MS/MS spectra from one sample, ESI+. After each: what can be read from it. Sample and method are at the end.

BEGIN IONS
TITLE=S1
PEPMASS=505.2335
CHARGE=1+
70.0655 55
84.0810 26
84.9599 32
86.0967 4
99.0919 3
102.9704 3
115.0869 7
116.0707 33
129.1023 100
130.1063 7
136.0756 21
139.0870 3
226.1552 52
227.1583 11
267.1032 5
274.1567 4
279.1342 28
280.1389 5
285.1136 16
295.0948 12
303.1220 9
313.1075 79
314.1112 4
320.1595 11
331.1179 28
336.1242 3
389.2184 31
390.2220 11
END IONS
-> Low-mass fragments fit 136.0756 C8H10NO+, 129.1023 C6H13N2O+, 116.0707 C5H10NO2+, 115.0869 C5H11N2O+, 84.0810 C5H10N+, 70.0655 C4H8N+. Eluted at 158 s.

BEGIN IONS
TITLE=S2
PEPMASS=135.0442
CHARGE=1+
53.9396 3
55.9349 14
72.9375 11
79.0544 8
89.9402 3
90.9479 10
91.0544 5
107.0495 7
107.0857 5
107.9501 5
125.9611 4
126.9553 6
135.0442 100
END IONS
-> Ion formula C8H7O2+; adduct and structure open. A better scan would help confirm this. Eluted at 142 s.

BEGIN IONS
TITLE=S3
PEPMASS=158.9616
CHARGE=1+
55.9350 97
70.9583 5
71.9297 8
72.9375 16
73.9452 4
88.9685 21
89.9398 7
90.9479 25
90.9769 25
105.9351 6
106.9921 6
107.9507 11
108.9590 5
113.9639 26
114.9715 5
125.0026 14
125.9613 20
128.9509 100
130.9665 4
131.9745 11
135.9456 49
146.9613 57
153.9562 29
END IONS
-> Likely inorganic or metal-containing ion. Confidence 0.80. Eluted at 140 s.

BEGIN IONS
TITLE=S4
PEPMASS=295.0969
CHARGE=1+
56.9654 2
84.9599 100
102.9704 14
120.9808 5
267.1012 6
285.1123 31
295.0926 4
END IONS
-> Probably not a sample metabolite as such: calcium adduct ion, CaC12H19N2O4+. Confidence 0.51. Eluted at 158 s.

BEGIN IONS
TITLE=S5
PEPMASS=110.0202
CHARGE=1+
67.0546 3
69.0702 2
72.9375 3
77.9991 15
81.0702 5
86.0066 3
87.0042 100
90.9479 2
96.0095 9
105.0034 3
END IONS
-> Probably not a sample metabolite as such: magnesium adduct ion, MgC2H4N3O+. A better scan would help confirm this. Confidence 0.90. Eluted at 137 s.

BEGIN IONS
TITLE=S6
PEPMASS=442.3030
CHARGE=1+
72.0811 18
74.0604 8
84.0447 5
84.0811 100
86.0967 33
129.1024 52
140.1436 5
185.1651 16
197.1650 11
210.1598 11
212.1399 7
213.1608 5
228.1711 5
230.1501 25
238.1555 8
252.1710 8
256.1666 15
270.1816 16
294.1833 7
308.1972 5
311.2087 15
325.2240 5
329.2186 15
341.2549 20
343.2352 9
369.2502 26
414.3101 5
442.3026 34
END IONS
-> Tentative formulas, best first: C21H40N5O5+ 0.89. If right, neutral C21H39N5O5, [M+H]+. Assuming C21H40N5O5+: fragment formulas: 369.2502 C18H33N4O4+, 343.2352 C16H31N4O4+, 341.2549 C17H33N4O3+, 329.2186 C15H29N4O4+, 325.2240 C16H29N4O3+, 311.2087 C15H27N4O3+, 308.1972 C16H26N3O3+, 270.1816 C13H24N3O3+, 256.1666 C12H22N3O3+, 252.1710 C13H22N3O2+, 238.1555 C12H20N3O2+, 230.1501 C10H20N3O3+, 228.1711 C11H22N3O2+, 213.1608 C11H21N2O2+, 212.1399 C10H18N3O2+, 210.1598 C11H20N3O+, 197.1650 C11H21N2O+, 185.1651 C10H21N2O+, 140.1436 C9H18N+, 129.1024 C6H13N2O+, 86.0967 C5H12N+, 84.0811 C5H10N+, 84.0447 C4H6NO+, 74.0604 C3H8NO+, 72.0811 C4H10N+. Eluted at 131 s.

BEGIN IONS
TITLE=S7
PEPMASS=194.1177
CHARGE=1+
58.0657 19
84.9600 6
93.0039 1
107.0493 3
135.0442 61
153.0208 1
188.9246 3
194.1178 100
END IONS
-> Tentatively (4-carboxyphenyl)methyl-trimethylazanium, C[N+](C)(C)Cc1ccc(C(=O)O)cc1 (C11H16NO2, [M]+). Confidence 0.57. Eluted at 126 s.
Structure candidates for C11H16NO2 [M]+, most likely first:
- (4-carboxyphenyl)methyl-trimethylazanium, C[N+](C)(C)Cc1ccc(C(=O)O)cc1 (0.57)
- (3-carboxyphenyl)methyl-trimethylazanium, C[N+](C)(C)Cc1cccc(C(=O)O)c1 (0.06)
- not listed (0.37)
Peaks:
- 194.1178 = C11H16NO2+ precursor
- 135.0442 = C8H7O2+
- 107.0493 = C7H7O+
- 58.0657 = C3H8N+

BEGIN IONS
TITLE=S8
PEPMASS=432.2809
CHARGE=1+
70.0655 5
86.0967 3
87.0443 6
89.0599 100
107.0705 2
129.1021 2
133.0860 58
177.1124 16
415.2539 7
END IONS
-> Likely Nonaethylene glycol, OCCOCCOCCOCCOCCOCCOCCOCCOCCO (C18H38O10, [M+NH4]+). Likely class: Organooxygen compounds. Confidence 0.87. Eluted at 159 s.
Structure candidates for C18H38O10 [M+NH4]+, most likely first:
- Nonaethylene glycol, OCCOCCOCCOCCOCCOCCOCCOCCOCCO (0.87)
- not listed (0.13)
Peaks:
- 415.2539 = C18H39O10+
- 177.1124 = C8H17O4+ (piece *CCOCCOCCOCCO)
- 133.0860 = C6H13O3+ (piece *CCOCCOCCO)
- 89.0599 = C4H9O2+ (piece *CCOCCO)
- 87.0443 = C4H7O2+

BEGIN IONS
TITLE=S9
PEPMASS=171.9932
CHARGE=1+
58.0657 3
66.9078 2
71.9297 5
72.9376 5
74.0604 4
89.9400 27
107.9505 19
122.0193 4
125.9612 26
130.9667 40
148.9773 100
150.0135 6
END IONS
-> Likely inorganic or metal-containing ion. Confidence 0.80. Eluted at 142 s.

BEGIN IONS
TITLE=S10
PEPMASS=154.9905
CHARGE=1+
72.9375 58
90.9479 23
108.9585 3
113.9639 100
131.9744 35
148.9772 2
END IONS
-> Likely inorganic or metal-containing ion. Confidence 0.80. Eluted at 132 s.

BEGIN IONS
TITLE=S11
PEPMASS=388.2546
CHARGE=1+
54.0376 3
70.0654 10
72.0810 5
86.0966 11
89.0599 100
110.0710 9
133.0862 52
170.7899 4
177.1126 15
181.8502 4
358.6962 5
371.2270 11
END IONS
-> Likely Octaethylene glycol, OCCOCCOCCOCCOCCOCCOCCOCCO (C16H34O9, [M+NH4]+). Likely class: Organooxygen compounds. Confidence 0.89. Eluted at 150 s.
Structure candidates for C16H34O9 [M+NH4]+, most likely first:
- Octaethylene glycol, OCCOCCOCCOCCOCCOCCOCCOCCO (0.89)
- not listed (0.11)
Peaks:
- 371.2270 = C16H35O9+
- 177.1126 = C8H17O4+ (piece *CCOCCOCCOCCO)
- 133.0862 = C6H13O3+ (piece *CCOCCOCCO)
- 89.0599 = C4H9O2+ (piece *CCOCCO)

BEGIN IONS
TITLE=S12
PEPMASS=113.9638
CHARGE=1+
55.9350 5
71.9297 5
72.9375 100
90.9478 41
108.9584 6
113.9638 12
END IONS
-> Likely inorganic or metal-containing ion. Confidence 0.80. Eluted at 162 s.

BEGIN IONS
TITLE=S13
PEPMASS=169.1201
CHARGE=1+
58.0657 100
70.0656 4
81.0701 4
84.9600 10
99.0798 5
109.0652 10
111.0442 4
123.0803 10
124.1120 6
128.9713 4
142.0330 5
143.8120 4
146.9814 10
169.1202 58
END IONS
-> Low-mass fragments fit 124.1120 C8H14N+, 123.0803 C8H11O+, 109.0652 C7H9O+. Eluted at 135 s.

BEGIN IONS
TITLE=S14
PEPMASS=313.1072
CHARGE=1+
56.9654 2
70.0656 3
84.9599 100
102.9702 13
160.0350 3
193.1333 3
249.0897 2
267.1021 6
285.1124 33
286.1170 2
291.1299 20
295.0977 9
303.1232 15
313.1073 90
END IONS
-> Ion formula probably C18H17O5+. The call may need more than this one scan. Much of the strong signal is not assigned to this ion. Eluted at 157 s.

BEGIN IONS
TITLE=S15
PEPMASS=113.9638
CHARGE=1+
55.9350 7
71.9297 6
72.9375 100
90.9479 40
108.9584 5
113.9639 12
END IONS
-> Likely inorganic or metal-containing ion. Confidence 0.80. Eluted at 131 s.

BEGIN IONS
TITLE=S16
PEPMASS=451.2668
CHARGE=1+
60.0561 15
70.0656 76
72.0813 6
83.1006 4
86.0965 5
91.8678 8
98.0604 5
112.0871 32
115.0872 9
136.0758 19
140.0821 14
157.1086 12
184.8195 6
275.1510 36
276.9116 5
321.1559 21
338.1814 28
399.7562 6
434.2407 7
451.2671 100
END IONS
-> Tentatively Arg-Tyr-Ile, CCC(C)C(NC(=O)C(Cc1ccc(O)cc1)NC(=O)C(N)CCCN=C(N)N)C(=O)O or a related isomer (C21H34N6O5, [M+H]+). Confidence 0.52. Eluted at 146 s.
Peaks:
- 451.2671 = C21H35N6O5+ precursor
- 434.2407 = C21H32N5O5+
- 321.1559 = C15H21N4O4+
- 275.1510 = C14H19N4O2+
- 157.1086 = C6H13N4O+
- 140.0821 = C6H10N3O+
- 136.0758 = C8H10NO+
- 115.0872 = C5H11N2O+
- 112.0871 = C5H10N3+
- 98.0604 = C5H8NO+
- 86.0965 = C5H12N+
- 72.0813 = C4H10N+
- 70.0656 = C4H8N+

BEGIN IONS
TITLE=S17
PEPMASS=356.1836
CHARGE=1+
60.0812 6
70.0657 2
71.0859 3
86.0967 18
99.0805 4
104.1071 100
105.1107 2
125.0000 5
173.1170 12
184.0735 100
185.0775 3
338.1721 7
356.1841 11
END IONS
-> Likely the lipid LPC 6:0 (C14H30NO7P, [M+H]+). Confidence 0.74. Eluted at 160 s.
Peaks:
- 356.1841 = C14H31NO7P+ precursor
- 338.1721 = C14H29NO6P+
- 184.0735 = C5H15NO4P+
- 173.1170 = C9H17O3+
- 125.0000 = C2H6O4P+
- 104.1071 = C5H14NO+
- 86.0967 = C5H12N+
- 60.0812 = C3H10N+

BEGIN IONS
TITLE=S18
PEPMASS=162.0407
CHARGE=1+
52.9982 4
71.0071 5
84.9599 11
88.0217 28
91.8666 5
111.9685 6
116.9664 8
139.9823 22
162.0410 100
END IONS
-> Ion formula C6H12NS2+; adduct and structure open. A better scan would help confirm this. Eluted at 134 s.

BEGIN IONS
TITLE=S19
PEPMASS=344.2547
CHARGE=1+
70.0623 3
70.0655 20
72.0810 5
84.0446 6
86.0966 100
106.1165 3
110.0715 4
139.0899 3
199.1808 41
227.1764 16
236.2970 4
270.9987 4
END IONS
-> Tentatively Leu-Ile-Val, CCC(C)C(NC(=O)C(N)CC(C)C)C(=O)NC(C(=O)O)C(C)C or a related isomer (C17H33N3O4, [M+H]+). Confidence 0.52. Eluted at 162 s.
Structure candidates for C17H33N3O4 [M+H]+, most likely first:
- Ile-Ile-Val, CCC(C)C(N)C(=O)NC(C(=O)NC(C(=O)O)C(C)C)C(C)CC (0.18)
- Leu-Ile-Val, CCC(C)C(NC(=O)C(N)CC(C)C)C(=O)NC(C(=O)O)C(C)C (0.07)
- Ile-Leu-Val, CCC(C)C(N)C(=O)NC(CC(C)C)C(=O)NC(C(=O)O)C(C)C (0.07)
- Leu-Leu-Val, CC(C)CC(N)C(=O)NC(CC(C)C)C(=O)NC(C(=O)O)C(C)C (0.05)
- not listed (0.63)
Peaks:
- 227.1764 = C12H23N2O2+
- 199.1808 = C11H23N2O+
- 86.0966 = C5H12N+
- 84.0446 = C4H6NO+
- 72.0810 = C4H10N+
- 70.0655 = C4H8N+

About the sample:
Source: Pseudomonas psychrophila
Acquired on: Q Exactive
Preparation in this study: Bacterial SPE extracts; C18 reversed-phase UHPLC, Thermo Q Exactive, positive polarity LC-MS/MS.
Method: C18 RP, positive, Q Exactive
Study: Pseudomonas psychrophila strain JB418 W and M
